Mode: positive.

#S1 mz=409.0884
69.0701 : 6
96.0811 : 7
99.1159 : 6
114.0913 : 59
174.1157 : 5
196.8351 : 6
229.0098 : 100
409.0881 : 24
Low-mass fragments fit 114.0913 C6H12NO+, 96.0811 C6H10N+, 69.0701 C5H9+. No confident formula. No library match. Retention 2.9 min.

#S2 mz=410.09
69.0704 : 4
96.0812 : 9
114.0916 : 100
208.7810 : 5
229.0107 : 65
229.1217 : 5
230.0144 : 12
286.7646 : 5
Low-mass fragments fit 114.0916 C6H12NO+, 96.0812 C6H10N+. No confident formula. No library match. Retention 3.0 min.

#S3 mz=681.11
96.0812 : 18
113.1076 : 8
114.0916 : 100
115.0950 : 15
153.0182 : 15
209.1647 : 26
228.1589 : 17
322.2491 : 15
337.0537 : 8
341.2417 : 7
Low-mass fragments fit 114.0916 C6H12NO+, 113.1076 C6H13N2+, 96.0812 C6H10N+. No confident formula. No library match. Retention 3.0 min.

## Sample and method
Sample origin: Euphorbiaceae
Mass spectrometer: Q-Exactive Plus
Preparation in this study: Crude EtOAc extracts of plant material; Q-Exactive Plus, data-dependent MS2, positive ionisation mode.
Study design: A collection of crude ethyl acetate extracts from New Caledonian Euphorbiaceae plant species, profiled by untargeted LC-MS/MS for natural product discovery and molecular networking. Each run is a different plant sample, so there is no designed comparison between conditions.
Extract: ethyl acetate
Method: Q-Exactive Plus, ddMS2, positive mode
Material: plant crude extract
Setting: New Caledonia
Project: New Caledonian Euphorbiaceae part1
